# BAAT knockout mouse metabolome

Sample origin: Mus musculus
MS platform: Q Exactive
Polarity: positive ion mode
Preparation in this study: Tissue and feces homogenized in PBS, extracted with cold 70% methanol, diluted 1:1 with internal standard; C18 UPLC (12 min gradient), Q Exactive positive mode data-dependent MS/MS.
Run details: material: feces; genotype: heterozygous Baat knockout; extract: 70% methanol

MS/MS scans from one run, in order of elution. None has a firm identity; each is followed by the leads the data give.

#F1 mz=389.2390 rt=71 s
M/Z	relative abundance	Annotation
56.0496	3.9
70.0652	6.5	C4H8N+
72.0808	9.6	C4H10N+
83.0603	2.7
84.0444	11.8	C4H6NO+
84.0807	100.0	C5H10N+
86.0964	12.2	C5H12N+
101.1072	4.2	C5H13N2+
102.0550	4.1	C4H8NO2+
129.1022	38.8	C6H13N2O+
130.0500	5.9	C5H8NO3+
132.1021	2.9
147.0765	6.7	C5H11N2O3+
197.1288	3.6
240.1340	8.3	C11H18N3O3+
243.1340	3.5
258.1449	2.1
389.2399	31.1	C17H33N4O6+ (precursor)
Annotation: C17H33N4O6+; most likely C17H32N4O6 as [M+H]+. No structure assigned.
Chance of each structure for C17H32N4O6 [M+H]+: Lys-Glu-Ile, CCC(C)C(NC(=O)C(CCC(=O)O)NC(=O)C(N)CCCCN)C(=O)O (0.08) | Lys-Glu-Leu, CC(C)CC(NC(=O)C(CCC(=O)O)NC(=O)C(N)CCCCN)C(=O)O (0.08) | not listed (0.84)

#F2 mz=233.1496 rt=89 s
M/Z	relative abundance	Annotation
56.0497	16.3	C3H6N+
57.0339	2.4
58.0653	4.6	C3H8N+
69.0699	2.6
72.0807	3.0
74.0600	100.0	C3H8NO+
84.0443	3.7
86.0963	40.9	C5H12N+
101.0708	3.5
132.1019	23.3	C6H14NO2+
142.1227	2.1
187.1440	18.7	C9H19N2O2+
215.1391	5.6	C10H19N2O3+
233.1495	16.1	C10H21N2O4+ (precursor)
Annotation: C10H21N2O4+; most likely C10H20N2O4 as [M+H]+. No structure assigned. Class: Carboxylic acids and derivatives.
Chance of each structure for C10H20N2O4 [M+H]+: Threonylleucine, CC(C)CC(NC(=O)C(N)C(C)O)C(=O)O (0.30) | Thr-Ile, CCC(C)C(NC(=O)C(N)C(C)O)C(=O)O (0.10) | not listed (0.60)

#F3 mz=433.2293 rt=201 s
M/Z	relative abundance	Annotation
56.0497	14.3	C3H6N+
70.0652	19.5	C4H8N+
71.0856	13.0	C5H11+
72.0808	100.0	C4H10N+
74.0600	38.9	C3H8NO+
84.0443	19.6	C4H6NO+
84.0808	35.5	C5H10N+
86.0964	80.0	C5H12N+
101.0711	11.5	C4H9N2O+
102.0551	13.2	C4H8NO2+
129.1022	20.6	C6H13N2O+
173.1286	22.7	C8H17N2O2+
187.1442	15.0	C9H19N2O2+
201.1234	16.5	C9H17N2O3+
215.1394	10.7	C10H19N2O3+
217.0820	11.0	C8H13N2O5+
231.0976	13.8	C9H15N2O5+
233.1495	11.3	C10H21N2O4+
Annotation: C18H33N4O8+; most likely C18H32N4O8 as [M+H]+. No structure assigned. Class: Polypeptides.

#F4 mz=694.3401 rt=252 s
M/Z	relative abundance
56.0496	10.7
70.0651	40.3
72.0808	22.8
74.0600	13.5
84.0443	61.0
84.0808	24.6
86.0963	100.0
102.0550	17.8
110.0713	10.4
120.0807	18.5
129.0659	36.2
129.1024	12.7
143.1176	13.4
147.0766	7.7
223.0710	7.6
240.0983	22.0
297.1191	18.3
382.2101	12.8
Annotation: Small ions: 147.0766 C5H11N2O3+, 143.1176 C7H15N2O+, 129.1024 C6H13N2O+, 129.0659 C5H9N2O2+, 120.0807 C8H10N+, 110.0713 C5H8N3+, 102.0550 C4H8NO2+, 86.0963 C5H12N+, 84.0808 C5H10N+, 84.0443 C4H6NO+, 74.0600 C3H8NO+, 72.0808 C4H10N+, 70.0651 C4H8N+, 56.0496 C3H6N+.

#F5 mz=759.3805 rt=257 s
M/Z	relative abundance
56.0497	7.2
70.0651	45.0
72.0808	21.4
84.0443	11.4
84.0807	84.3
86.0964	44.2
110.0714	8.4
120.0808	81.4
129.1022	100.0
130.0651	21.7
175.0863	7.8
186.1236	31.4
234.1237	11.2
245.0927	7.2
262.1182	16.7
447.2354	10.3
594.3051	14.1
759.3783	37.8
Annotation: Small ions: 130.0651 C9H8N+, 129.1022 C6H13N2O+, 120.0808 C8H10N+, 110.0714 C5H8N3+, 86.0964 C5H12N+, 84.0807 C5H10N+, 84.0443 C4H6NO+, 72.0808 C4H10N+, 70.0651 C4H8N+, 56.0497 C3H6N+.

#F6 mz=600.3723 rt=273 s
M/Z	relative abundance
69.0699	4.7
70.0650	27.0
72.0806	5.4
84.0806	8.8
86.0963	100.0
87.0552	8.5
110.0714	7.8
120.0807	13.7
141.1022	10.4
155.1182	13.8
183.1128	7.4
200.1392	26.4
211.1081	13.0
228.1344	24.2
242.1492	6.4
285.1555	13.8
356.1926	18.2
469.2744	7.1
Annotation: Small ions: 155.1182 C8H15N2O+, 141.1022 C7H13N2O+, 120.0807 C8H10N+, 110.0714 C5H8N3+, 87.0552 C3H7N2O+, 86.0963 C5H12N+, 84.0806 C5H10N+, 72.0806 C4H10N+, 70.0650 C4H8N+.

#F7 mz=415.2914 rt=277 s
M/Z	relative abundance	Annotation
70.0651	3.9
72.0807	7.9	C4H10N+
86.0964	100.0	C5H12N+
132.1020	3.4
143.1179	18.4	C7H15N2O+
171.1130	9.9	C8H15N2O2+
185.1283	2.6
231.1709	2.2
239.1748	2.9
245.1854	14.5	C12H25N2O3+
284.1967	7.1	C14H26N3O3+
Annotation: Tentatively CC(C)CC(NC(=O)C(CC(C)C)NC(=O)C(NC(=O)C(C)N)C(C)C)C(=O)O or a related isomer (C20H38N4O5, [M+H]+). Class: Polypeptides.

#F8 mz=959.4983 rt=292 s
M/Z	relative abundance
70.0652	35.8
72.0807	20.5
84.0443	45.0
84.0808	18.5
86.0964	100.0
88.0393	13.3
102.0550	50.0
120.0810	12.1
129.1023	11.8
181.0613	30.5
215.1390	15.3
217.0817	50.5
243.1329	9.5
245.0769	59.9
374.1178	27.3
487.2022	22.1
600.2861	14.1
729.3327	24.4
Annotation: Small ions: 129.1023 C6H13N2O+, 120.0810 C8H10N+, 102.0550 C4H8NO2+, 88.0393 C3H6NO2+, 86.0964 C5H12N+, 84.0808 C5H10N+, 84.0443 C4H6NO+, 72.0807 C4H10N+, 70.0652 C4H8N+.
